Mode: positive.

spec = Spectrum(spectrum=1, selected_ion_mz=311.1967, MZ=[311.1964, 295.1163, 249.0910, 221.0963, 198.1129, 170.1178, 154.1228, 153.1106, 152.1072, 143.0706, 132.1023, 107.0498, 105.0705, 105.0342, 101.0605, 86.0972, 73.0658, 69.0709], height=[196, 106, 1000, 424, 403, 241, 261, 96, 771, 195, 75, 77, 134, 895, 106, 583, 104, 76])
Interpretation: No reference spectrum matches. Formula: undetermined. Low-mass fragments fit 132.1023 C6H14NO2+, 107.0498 C7H7O+, 105.0705 C8H9+, 101.0605 C5H9O2+, 86.0972 C5H12N+. Often a marker: 86.0972 (leucine or isoleucine immonium); isomers are possible. Observed at 7.6 min.

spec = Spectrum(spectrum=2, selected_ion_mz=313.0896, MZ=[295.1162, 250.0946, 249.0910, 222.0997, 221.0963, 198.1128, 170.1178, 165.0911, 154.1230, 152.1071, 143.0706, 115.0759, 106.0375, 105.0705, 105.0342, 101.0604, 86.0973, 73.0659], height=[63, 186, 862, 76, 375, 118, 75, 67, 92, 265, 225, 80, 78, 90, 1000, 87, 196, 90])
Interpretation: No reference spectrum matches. Formula: undetermined. Low-mass fragments fit 115.0759 C6H11O2+, 105.0705 C8H9+, 101.0604 C5H9O2+, 86.0973 C5H12N+. Often a marker: 86.0973 (leucine or isoleucine immonium); isomers are possible. Observed at 7.6 min.

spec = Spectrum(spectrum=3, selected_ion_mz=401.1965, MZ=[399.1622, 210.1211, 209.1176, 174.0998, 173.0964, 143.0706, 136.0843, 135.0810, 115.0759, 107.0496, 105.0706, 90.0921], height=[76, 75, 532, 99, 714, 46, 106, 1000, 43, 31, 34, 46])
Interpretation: C23H29O6+; most likely C23H28O6 as [M+H]+. No structure assigned. Likely class: Benzene and substituted derivatives. Observed at 7.7 min.
Assigned peaks: m/z 115.0759 C6H11O2+ | m/z 135.0810 C9H11O+ | m/z 173.0964 C12H13O+ | m/z 209.1176 C12H17O3+

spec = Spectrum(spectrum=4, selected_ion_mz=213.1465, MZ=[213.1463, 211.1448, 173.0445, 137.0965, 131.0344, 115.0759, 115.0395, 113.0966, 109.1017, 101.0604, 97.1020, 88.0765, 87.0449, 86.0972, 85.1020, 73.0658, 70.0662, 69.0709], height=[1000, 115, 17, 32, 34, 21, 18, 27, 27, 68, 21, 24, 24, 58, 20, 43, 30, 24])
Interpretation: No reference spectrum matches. Formula: undetermined. Low-mass fragments fit 137.0965 C9H13O+, 85.1020 C6H13+. Observed at 7.7 min.

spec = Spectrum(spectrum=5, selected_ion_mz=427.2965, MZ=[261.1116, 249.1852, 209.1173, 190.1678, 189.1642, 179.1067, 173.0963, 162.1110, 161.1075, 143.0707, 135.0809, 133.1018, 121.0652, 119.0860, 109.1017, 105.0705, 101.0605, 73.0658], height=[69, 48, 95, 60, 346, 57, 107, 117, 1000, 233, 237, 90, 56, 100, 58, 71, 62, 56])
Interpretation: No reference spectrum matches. Formula candidates: C26H39N2O3+ 0.14. Low-mass fragments fit 161.1075 C10H13N2+, 135.0809 C9H11O+, 133.1018 C10H13+, 121.0652 C8H9O+, 119.0860 C9H11+, 109.1017 C8H13+, 105.0705 C8H9+, 101.0605 C5H9O2+. Observed at 7.7 min.

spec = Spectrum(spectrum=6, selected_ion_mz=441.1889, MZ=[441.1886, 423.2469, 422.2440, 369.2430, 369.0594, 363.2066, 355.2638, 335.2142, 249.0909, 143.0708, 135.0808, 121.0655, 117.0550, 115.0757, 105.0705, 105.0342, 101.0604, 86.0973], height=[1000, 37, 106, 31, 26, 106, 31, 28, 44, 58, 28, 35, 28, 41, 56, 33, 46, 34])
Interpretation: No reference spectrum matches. Formula: undetermined. Low-mass fragments fit 135.0808 C9H11O+, 121.0655 C8H9O+, 117.0550 C5H9O3+, 115.0757 C6H11O2+, 105.0705 C8H9+, 101.0604 C5H9O2+, 86.0973 C5H12N+. Often a marker: 86.0973 (leucine or isoleucine immonium); isomers are possible. Observed at 7.7 min.

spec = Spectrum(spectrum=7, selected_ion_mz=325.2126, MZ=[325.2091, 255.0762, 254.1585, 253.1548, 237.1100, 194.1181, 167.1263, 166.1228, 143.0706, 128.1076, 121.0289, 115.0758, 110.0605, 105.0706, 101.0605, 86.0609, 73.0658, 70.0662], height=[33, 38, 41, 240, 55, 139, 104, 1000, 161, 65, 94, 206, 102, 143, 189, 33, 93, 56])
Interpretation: Best ion formula, uncertain: C17H29N2O4+. Observed at 7.7 min.
Assigned peaks: m/z 70.0662 C4H8N+ | m/z 73.0658 C4H9O+ | m/z 101.0605 C5H9O2+ | m/z 105.0706 C8H9+ | m/z 110.0605 C6H8NO+ | m/z 115.0758 C6H11O2+ | m/z 121.0289 C7H5O2+ | m/z 128.1076 C7H14NO+ | m/z 166.1228 C10H16NO+ | m/z 194.1181 C11H16NO2+ | m/z 253.1548 C13H21N2O3+ (C4H8O lost)

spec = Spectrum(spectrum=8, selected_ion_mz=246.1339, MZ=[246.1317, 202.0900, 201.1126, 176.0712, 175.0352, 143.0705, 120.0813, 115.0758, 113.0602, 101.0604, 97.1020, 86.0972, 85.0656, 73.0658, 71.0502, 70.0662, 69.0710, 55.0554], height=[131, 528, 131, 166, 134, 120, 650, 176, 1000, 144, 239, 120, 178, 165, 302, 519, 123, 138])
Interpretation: Best ion formula, uncertain: C11H20NO5+. Observed at 7.7 min.
Assigned peaks: m/z 55.0554 C4H7+ | m/z 69.0710 C5H9+ | m/z 70.0662 C4H8N+ | m/z 71.0502 C4H7O+ | m/z 73.0658 C4H9O+ | m/z 85.0656 C5H9O+ | m/z 86.0972 C5H12N+ | m/z 97.1020 C7H13+ | m/z 101.0604 C5H9O2+ | m/z 113.0602 C6H9O2+ | m/z 115.0758 C6H11O2+ | m/z 120.0813 C8H10N+ | m/z 176.0712 C10H10NO2+ (CH10O3 lost) | m/z 201.1126 C10H17O4+ (CH3NO lost) | m/z 246.1317 precursor

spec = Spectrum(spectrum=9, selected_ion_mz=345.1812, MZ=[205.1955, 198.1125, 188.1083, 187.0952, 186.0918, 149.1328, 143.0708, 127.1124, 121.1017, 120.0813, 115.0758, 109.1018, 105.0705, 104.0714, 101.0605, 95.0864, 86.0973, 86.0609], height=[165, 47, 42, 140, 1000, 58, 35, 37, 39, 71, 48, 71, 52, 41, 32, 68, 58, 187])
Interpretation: Best ion formula, uncertain: C19H25N2O4+. Observed at 7.7 min.
Assigned peaks: m/z 86.0609 C4H8NO+ | m/z 86.0973 C5H12N+ | m/z 95.0864 C7H11+ | m/z 104.0714 C4H10NO2+ | m/z 105.0705 C8H9+ | m/z 109.1018 C8H13+ | m/z 115.0758 C6H11O2+ | m/z 120.0813 C8H10N+ | m/z 149.1328 C11H17+ | m/z 186.0918 C12H12NO+ | m/z 188.1083 C12H14NO+ | m/z 198.1125 C10H16NO3+

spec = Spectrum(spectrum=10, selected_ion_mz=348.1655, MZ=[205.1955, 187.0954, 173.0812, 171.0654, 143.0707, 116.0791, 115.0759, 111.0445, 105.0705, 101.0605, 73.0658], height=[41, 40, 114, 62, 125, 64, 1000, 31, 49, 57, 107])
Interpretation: Best ion formula, uncertain: C15H26NO8+. Observed at 7.7 min.
Assigned peaks: m/z 73.0658 C4H9O+ | m/z 101.0605 C5H9O2+ | m/z 105.0705 C8H9+ | m/z 115.0759 C6H11O2+ | m/z 171.0654 C8H11O4+ | m/z 173.0812 C8H13O4+

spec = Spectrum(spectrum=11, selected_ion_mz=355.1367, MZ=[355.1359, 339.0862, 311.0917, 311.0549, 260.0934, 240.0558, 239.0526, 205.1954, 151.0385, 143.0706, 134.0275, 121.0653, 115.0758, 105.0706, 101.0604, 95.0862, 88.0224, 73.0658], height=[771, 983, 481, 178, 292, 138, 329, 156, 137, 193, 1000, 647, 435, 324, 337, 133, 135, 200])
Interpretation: Best ion formula, uncertain: C15H24NaO8+. This ion alone may not settle the call. Observed at 7.7 min.

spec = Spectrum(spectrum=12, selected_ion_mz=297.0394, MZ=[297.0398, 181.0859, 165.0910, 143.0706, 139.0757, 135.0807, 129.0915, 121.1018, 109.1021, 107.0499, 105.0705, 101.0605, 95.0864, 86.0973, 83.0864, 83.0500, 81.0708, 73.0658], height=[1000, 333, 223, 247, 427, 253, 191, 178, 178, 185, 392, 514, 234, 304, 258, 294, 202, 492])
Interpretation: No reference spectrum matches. Formula: undetermined. Low-mass fragments fit 129.0915 C7H13O2+, 107.0499 C7H7O+, 101.0605 C5H9O2+, 95.0864 C7H11+, 86.0973 C5H12N+, 83.0864 C6H11+, 83.0500 C5H7O+, 81.0708 C6H9+. Often a marker: 86.0973 (leucine or isoleucine immonium); isomers are possible. Observed at 7.7 min.

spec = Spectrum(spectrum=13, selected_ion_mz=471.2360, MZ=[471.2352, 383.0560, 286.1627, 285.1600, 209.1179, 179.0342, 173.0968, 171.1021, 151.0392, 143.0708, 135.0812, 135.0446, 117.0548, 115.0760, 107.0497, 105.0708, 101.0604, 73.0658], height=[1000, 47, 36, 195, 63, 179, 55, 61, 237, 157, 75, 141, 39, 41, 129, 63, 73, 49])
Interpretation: Best ion formula, uncertain: C25H36NaO7+. This ion alone may not settle the call. Observed at 7.7 min.
Assigned peaks: m/z 73.0658 C4H9O+ | m/z 101.0604 C5H9O2+ | m/z 105.0708 C8H9+ | m/z 107.0497 C7H7O+ | m/z 115.0760 C6H11O2+ | m/z 117.0548 C5H9O3+ | m/z 135.0446 C8H7O2+ | m/z 135.0812 C9H11O+ | m/z 151.0392 C8H7O3+ | m/z 171.1021 C9H15O3+ | m/z 173.0968 C12H13O+ | m/z 179.0342 C9H7O4+ | m/z 209.1179 C12H17O3+ | m/z 471.2352 precursor

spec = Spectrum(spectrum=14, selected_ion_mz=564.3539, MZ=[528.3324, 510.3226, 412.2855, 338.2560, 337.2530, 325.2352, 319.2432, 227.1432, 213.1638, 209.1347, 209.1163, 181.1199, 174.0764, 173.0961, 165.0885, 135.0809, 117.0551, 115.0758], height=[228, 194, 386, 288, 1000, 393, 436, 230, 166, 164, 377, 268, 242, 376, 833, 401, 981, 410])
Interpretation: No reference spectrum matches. Formula: undetermined. Low-mass fragments fit 135.0809 C9H11O+, 117.0551 C5H9O3+, 115.0758 C6H11O2+. Observed at 7.8 min.

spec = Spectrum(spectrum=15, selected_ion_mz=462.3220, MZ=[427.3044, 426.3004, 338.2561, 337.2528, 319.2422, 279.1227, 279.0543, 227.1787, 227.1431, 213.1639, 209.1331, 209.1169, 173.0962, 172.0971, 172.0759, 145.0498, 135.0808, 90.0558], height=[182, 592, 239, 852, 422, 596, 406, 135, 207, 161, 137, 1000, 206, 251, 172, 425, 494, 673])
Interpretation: Composition C27H44NO5+; not identified further. Likely class: Steroids and steroid derivatives. Observed at 7.8 min.
Assigned peaks: m/z 90.0558 C3H8NO2+ | m/z 135.0808 C9H11O+ | m/z 145.0498 C6H9O4+ | m/z 172.0759 C11H10NO+ | m/z 172.0971 C8H14NO3+ | m/z 173.0962 C12H13O+ | m/z 209.1331 C16H17+ | m/z 213.1639 C16H21+ | m/z 227.1431 C16H19O+ | m/z 279.1227 C15H19O5+ | m/z 319.2422 C24H31+ | m/z 337.2528 C24H33O+ | m/z 426.3004 C27H40NO3+ (2 H2O lost)

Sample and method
Organism or sample type: Fusarium fujikuroi
Acquired on: Q Exactive
This injection: treatment: conditioned medium of R. solanacearum GMI1000 (ralsolamycin producer); medium: high-nitrogen ICI medium (60 mM NH4NO3); material: culture extract
Title: Fusarium
Keywords: Co-Culture 10% ICI 100% ICI
Repository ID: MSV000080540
